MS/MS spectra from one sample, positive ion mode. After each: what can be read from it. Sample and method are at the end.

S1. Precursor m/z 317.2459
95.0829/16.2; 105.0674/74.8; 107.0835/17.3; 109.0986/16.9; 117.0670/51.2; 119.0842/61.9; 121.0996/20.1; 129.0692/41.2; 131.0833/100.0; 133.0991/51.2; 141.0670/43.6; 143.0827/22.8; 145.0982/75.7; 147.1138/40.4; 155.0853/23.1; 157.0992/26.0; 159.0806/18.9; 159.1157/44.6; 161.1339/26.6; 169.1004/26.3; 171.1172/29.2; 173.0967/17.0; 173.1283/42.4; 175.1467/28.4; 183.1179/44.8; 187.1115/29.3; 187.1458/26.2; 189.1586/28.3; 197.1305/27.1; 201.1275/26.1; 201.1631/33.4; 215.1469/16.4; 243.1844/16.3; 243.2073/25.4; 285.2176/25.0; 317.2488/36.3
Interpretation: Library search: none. No confident formula. Neutral losses: CH4O to 285.2176. By mass alone: 129.0692 C10H9+. Retention 409 s.

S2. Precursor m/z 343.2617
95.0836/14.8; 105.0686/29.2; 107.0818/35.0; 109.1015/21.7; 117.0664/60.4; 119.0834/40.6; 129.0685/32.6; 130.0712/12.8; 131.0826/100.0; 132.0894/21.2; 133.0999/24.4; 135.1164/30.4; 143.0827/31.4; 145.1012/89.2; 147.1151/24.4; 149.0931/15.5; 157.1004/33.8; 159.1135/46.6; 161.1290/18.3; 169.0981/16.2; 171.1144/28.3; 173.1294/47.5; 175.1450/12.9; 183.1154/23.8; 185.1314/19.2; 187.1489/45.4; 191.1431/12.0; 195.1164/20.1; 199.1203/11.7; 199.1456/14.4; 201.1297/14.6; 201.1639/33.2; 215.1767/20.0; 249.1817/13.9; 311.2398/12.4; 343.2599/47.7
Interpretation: Ion formula C23H35O2+; adduct and structure open. Retention 421 s.

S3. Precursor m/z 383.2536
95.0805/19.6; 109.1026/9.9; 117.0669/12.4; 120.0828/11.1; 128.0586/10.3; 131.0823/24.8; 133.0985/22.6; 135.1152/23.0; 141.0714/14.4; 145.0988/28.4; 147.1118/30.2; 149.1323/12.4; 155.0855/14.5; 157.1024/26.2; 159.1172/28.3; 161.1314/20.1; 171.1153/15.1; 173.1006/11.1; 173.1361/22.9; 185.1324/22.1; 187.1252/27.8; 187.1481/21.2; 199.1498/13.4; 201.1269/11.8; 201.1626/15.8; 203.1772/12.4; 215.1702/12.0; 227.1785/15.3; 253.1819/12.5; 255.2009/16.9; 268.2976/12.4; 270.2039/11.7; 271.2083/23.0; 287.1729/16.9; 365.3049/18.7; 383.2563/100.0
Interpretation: Best ion formula, uncertain: C25H35O3+. A better scan would help confirm this. Retention 423 s.

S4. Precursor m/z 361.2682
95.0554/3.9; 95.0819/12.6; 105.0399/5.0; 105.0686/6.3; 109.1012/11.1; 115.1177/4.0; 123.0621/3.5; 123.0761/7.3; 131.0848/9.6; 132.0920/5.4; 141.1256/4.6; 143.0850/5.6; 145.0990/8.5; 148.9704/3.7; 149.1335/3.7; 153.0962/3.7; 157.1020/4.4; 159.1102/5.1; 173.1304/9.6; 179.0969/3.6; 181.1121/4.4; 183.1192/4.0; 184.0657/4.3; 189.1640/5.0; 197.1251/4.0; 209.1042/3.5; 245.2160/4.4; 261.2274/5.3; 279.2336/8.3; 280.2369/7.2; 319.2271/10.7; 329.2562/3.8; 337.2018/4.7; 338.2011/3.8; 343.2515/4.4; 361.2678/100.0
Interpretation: Ion formula C21H38NaO3+; adduct and structure open. Another ion of the same compound would help confirm this. Retention 438 s.

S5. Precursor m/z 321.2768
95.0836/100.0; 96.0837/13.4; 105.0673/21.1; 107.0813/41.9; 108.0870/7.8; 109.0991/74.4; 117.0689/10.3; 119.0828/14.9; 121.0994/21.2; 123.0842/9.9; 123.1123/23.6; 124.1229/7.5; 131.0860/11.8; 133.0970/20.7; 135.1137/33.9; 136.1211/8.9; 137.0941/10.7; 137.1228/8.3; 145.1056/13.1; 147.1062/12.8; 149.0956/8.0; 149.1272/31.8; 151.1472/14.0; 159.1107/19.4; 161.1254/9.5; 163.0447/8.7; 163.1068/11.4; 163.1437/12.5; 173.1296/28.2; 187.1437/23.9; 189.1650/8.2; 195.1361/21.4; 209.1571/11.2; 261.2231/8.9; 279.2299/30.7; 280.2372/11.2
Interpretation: Best ion formula, uncertain: C21H37O2+. Another ion of the same compound would help confirm this. Much of the strong signal is not assigned to this ion. Retention 440 s.

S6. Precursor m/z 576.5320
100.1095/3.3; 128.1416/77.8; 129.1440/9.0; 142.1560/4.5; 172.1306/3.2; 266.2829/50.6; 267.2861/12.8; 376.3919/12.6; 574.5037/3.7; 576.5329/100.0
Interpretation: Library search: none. Candidate ion formulas, none certain: C37H70NO3+ 0.67. If right, neutral C37H69NO3, [M+H]+. Assuming C37H70NO3+: fragment formulas: 376.3919 C26H50N+, 266.2829 C18H36N+, 172.1306 C9H18NO2+, 128.1416 C8H18N+. Retention 443 s.

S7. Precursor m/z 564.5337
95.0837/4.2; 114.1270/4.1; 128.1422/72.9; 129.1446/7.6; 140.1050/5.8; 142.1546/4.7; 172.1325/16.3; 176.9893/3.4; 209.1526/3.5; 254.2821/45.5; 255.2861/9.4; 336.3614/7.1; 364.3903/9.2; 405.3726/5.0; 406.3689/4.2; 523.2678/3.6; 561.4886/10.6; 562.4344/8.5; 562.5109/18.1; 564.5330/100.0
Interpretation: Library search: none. Candidate ion formulas, none certain: C36H70NO3+ 0.47. By mass alone: 128.1422 C8H18N+, 114.1270 C7H16N+. Retention 445 s.

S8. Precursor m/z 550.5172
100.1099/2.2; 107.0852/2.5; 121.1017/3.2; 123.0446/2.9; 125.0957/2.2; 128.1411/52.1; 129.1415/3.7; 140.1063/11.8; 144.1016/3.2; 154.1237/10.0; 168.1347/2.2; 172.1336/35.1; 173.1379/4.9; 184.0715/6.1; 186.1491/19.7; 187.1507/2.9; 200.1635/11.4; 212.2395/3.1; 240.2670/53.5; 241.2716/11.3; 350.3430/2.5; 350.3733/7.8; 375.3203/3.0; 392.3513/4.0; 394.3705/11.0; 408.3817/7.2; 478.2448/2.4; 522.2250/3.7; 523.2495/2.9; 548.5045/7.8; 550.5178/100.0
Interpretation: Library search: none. No confident formula. By mass alone: 172.1336 C9H18NO2+, 121.1017 C9H13+. Retention 445 s.

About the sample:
Source given for the study: animalia
Instrument: maXis
Preparation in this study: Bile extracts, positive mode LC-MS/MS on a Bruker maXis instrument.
Sample: material: bile; method: positive mode LC-MS/MS, maXis
Study: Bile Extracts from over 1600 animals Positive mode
